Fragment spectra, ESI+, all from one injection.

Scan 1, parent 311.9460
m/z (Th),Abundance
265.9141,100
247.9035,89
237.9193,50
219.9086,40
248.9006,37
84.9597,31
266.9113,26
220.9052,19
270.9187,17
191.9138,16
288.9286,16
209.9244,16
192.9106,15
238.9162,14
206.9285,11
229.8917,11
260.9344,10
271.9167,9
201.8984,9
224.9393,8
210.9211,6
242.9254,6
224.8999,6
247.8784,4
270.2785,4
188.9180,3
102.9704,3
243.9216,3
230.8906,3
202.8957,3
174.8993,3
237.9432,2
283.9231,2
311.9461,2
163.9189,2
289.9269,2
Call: Likely inorganic or metal-containing ion. Confidence 0.80. RT 12.1 min.

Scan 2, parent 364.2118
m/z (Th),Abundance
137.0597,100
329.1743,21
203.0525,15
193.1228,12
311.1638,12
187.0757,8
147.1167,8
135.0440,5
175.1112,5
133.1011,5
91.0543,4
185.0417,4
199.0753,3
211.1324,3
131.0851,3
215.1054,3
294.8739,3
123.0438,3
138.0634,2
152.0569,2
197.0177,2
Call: Tentative composition C20H30NO5+. Confidence 0.85. RT 4.2 min.
Assigned peaks: 329.1743 C20H25O4+ loss of H2O + NH3 | 311.1638 C20H23O3+ loss of 2 H2O + NH3 | 193.1228 C12H17O2+ | 187.0757 C12H11O2+ | 175.1112 C12H15O+ | 147.1167 C11H15+ | 137.0597 C8H9O2+ | 135.0440 C8H7O2+ | 133.1011 C10H13+ | 91.0543 C7H7+

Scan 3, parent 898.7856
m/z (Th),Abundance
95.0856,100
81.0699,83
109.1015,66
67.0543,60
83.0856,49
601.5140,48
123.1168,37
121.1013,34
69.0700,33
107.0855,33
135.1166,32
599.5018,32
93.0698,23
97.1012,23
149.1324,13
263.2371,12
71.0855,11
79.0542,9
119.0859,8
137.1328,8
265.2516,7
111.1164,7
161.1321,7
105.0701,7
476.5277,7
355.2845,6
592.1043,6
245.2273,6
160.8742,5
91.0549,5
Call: Tentative composition C57H104NO6+. RT 9.4 min.
Assigned peaks: 599.5018 C39H67O4+ | 355.2845 C21H39O4+ | 263.2371 C18H31O+ | 245.2273 C18H29+ | 161.1321 C12H17+ | 149.1324 C11H17+ | 137.1328 C10H17+ | 135.1166 C10H15+ | 123.1168 C9H15+ | 121.1013 C9H13+ | 119.0859 C9H11+ | 111.1164 C8H15+ | 109.1015 C8H13+ | 107.0855 C8H11+ | 105.0701 C8H9+ | 97.1012 C7H13+ | 95.0856 C7H11+ | 93.0698 C7H9+ | 91.0549 C7H7+ | 83.0856 C6H11+ | 81.0699 C6H9+ | 79.0542 C6H7+ | 71.0855 C5H11+ | 69.0700 C5H9+ | 67.0543 C5H7+

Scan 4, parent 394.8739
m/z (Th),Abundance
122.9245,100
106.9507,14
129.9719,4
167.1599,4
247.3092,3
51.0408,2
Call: Likely inorganic or metal-containing ion. Confidence 0.65. RT 11.9 min.

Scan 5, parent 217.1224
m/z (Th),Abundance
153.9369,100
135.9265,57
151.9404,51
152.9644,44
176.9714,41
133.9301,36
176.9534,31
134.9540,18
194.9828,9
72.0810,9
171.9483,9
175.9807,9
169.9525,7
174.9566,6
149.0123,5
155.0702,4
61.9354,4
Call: Tentative composition C14H17O2+. May be an in-source fragment. Much of the strong signal is not assigned to this ion. RT 6.6 min.

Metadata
Study organism: Mammalia
Instrument: Q Exactive
Sample: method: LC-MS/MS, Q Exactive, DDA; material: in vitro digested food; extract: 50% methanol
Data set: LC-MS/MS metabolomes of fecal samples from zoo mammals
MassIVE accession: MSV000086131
